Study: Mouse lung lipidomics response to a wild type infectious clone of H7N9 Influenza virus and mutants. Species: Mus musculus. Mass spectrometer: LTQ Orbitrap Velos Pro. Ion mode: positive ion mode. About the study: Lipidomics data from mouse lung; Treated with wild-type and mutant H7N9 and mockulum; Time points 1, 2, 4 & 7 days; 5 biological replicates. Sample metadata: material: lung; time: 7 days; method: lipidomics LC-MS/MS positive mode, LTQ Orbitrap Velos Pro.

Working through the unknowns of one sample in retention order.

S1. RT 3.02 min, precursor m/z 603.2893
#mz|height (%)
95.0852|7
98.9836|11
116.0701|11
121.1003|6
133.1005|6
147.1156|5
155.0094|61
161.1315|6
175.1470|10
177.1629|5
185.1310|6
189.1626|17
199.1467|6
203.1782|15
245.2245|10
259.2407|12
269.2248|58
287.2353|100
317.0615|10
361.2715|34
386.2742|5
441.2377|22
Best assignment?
Tentative composition C29H48O11P+. (p = 0.69).
Peak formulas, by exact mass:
  441.2377 C23H38O6P+
  361.2715 C23H37O3+
  317.0615 C9H18O10P+
  287.2353 C20H31O+
  269.2248 C20H29+
  259.2407 C19H31+
  245.2245 C18H29+
  203.1782 C15H23+
  199.1467 C15H19+
  189.1626 C14H21+
  185.1310 C14H17+
  177.1629 C13H21+
  175.1470 C13H19+
  161.1315 C12H17+
  155.0094 C3H8O5P+
  147.1156 C11H15+
  133.1005 C10H13+
  121.1003 C9H13+
  98.9836 H4O4P+
  95.0852 C7H11+

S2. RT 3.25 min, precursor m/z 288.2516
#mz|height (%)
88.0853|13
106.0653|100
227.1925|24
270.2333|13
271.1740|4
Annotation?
Ion C16H34NO3+, likely [M+H]+ of C16H33NO3; structure open. (p = 0.72).
Peak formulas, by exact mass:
  106.0653 C7H8N+
Possible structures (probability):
  Lauryl diethanolamide, CCCCCCCCCCCC(=O)N(CCO)CCO as [M+H]+ 0.32
  CC1(O)CCC2C(C)(C)C(O)CCC2(C)C1CCO as [M+NH4]+ 0.04
  2-amino-3-butoxy-5-(butoxymethyl)-4-methylcyclohexan-1-ol, CCCCOCC1CC(O)C(N)C(OCCCC)C1C as [M+H]+ 0.03
  other 0.61

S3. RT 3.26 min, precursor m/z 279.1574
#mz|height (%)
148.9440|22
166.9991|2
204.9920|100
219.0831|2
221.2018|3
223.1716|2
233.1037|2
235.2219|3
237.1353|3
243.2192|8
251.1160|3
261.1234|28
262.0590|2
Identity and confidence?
The ion is C16H23O4+. This scan alone may not settle the call. Some main peaks are unassigned, so the spectrum may be mixed.

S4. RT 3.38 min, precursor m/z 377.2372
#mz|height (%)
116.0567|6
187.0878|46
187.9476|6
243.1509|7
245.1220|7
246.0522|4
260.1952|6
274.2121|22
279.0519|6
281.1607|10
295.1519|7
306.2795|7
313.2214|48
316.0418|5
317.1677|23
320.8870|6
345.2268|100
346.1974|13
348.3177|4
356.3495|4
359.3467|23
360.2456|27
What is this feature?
Tentative composition C16H33N4O6+. This scan alone may not settle the call.

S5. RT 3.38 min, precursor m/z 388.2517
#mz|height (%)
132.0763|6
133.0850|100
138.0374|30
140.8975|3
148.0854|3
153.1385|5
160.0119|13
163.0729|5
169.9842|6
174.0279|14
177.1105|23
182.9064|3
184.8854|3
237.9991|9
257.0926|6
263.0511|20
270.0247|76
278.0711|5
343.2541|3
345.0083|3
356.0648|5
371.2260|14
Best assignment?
[M+NH4]+ of C16H34O9, probably Octaethylene glycol, OCCOCCOCCOCCOCCOCCOCCOCCO.

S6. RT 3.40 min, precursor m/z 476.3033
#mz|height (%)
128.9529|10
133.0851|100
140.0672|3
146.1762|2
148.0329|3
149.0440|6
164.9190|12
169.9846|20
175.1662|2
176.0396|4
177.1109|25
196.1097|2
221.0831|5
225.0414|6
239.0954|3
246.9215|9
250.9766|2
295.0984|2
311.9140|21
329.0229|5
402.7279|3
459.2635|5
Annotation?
[M+NH4]+ of C20H42O11, probably decaethylene glycol, OCCOCCOCCOCCOCCOCCOCCOCCOCCOCCO. Class: Organooxygen compounds. (p = 0.78).
Peak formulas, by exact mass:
  177.1109 C8H17O4+
  149.0440 C5H9O5+
  133.0851 C6H13O3+
Possible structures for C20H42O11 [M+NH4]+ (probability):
  decaethylene glycol, OCCOCCOCCOCCOCCOCCOCCOCCOCCOCCO 0.78
  other 0.22

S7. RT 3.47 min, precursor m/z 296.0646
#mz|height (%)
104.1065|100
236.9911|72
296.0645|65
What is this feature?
[M+K]+ of C8H20NO6P; best candidate, uncertain: Glycero-3-phosphocholine, C[N+](C)(C)CCOP(=O)([O-])OCC(O)CO. This scan alone may not settle the call. (p = 0.63).
Peak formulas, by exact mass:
  296.0645 precursor
  236.9911 C5H11KO6P+
  104.1065 C5H14NO+
Possible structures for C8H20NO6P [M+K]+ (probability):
  Glycero-3-phosphocholine, C[N+](C)(C)CCOP(=O)([O-])OCC(O)CO 0.63
  other 0.37

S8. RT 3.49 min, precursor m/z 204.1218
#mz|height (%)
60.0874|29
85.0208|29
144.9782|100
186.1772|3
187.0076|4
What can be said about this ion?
Tentative composition C9H18NO4+. This scan alone may not settle the call. Some main peaks are unassigned, so the spectrum may be mixed.

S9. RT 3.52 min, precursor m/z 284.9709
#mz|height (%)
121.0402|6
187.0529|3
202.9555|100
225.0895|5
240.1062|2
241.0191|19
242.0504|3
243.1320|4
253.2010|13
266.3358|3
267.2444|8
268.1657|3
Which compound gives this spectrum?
Reads as inorganic or metal-containing ion. This scan alone may not settle the call. (p = 0.78)

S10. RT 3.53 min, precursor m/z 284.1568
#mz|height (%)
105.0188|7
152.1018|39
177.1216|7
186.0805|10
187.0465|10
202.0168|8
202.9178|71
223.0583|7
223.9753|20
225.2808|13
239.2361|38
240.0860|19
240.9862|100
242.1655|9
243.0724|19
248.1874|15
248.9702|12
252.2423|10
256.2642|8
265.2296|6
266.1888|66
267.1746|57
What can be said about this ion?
Tentative composition C11H23N3NaO4+. This ion alone may not settle the call. Some main peaks are unassigned, so the spectrum may be mixed.

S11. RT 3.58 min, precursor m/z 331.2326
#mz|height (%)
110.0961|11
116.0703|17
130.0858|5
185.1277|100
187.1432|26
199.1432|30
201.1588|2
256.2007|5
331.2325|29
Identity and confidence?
Fragments with one fitting formula: 116.0703 C5H10NO2+, 110.0961 C7H12N+. Formula candidates: C15H31N4O4+ (score 0.15, explains 100%). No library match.

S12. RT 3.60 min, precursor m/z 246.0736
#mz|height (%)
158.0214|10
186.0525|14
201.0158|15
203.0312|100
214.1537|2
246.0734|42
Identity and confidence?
Precursor loses C2H7N to 201.0158, C2H4O2 to 186.0525. No formula scored well. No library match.

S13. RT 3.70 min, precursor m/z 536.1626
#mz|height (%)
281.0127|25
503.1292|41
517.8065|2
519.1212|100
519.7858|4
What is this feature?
Reads as siloxane background ion. This scan alone may not settle the call. (p = 0.93)

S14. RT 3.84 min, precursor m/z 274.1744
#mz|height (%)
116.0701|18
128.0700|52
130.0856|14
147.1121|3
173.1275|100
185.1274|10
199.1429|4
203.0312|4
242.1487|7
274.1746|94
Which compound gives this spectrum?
Tentative composition C12H24N3O4+. (p = 0.80).
Peak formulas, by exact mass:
  274.1746 precursor
  242.1487 C11H20N3O3+
  199.1429 C10H19N2O2+
  185.1274 C9H17N2O2+
  173.1275 C8H17N2O2+
  130.0856 C6H12NO2+
  128.0700 C6H10NO2+
  116.0701 C5H10NO2+

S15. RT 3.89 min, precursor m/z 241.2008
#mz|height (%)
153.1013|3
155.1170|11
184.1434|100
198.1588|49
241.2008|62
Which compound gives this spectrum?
Tentative composition C12H25N4O+. (p = 0.58).
Peak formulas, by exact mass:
  241.2008 precursor
  198.1588 C10H20N3O+
  184.1434 C9H18N3O+
  155.1170 C8H15N2O+

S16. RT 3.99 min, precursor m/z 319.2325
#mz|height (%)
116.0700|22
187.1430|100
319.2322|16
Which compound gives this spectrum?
Ion C14H31N4O4+, likely [M+H]+ of C14H30N4O4; structure open. (p = 0.86).
Peak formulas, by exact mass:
  319.2322 precursor
  187.1430 C9H19N2O2+
  116.0700 C5H10NO2+
Possible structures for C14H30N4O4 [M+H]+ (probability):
  COC(=O)NCCCNCCCCNCCCNC(=O)OC (in silico) 0.20
  other 0.80

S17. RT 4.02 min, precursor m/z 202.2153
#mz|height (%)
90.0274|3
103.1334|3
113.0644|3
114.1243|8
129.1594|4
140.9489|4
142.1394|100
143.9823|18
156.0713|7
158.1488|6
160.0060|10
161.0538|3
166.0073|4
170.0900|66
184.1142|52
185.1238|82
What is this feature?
Tentative composition C12H28NO+. Some main peaks are unassigned, so the spectrum may be mixed.

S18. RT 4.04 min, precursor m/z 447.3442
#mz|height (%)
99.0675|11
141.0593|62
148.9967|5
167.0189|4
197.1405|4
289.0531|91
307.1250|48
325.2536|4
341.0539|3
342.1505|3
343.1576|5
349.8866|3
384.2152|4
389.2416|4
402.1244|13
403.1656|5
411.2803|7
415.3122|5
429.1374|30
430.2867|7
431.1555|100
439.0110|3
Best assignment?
Tentative composition C28H47O4+. This scan alone may not settle the call. Some main peaks are unassigned, so the spectrum may be mixed.

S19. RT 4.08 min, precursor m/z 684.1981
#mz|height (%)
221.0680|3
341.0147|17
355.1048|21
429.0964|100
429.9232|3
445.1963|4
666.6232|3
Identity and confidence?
Reads as siloxane background ion. This scan alone may not settle the call. (p = 0.93)

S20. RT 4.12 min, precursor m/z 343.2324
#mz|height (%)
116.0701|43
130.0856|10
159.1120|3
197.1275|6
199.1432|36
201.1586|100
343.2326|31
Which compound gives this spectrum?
Fragments with one fitting formula: 130.0856 C6H12NO2+, 116.0701 C5H10NO2+. Formula candidates: C16H31N4O4+ (score 0.44, explains 100%). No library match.

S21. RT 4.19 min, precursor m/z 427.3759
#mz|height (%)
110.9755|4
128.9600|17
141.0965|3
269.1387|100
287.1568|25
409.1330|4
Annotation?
The ion is C26H51O4+. This scan alone may not settle the call. Some main peaks are unassigned, so the spectrum may be mixed.

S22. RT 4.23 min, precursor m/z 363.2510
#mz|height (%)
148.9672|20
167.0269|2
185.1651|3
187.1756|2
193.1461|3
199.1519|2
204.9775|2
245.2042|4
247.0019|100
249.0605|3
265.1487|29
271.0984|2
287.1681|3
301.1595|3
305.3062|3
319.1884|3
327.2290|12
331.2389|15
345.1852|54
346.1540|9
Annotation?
Tentative composition C22H35O4+. This scan alone may not settle the call. Some main peaks are unassigned, so the spectrum may be mixed.
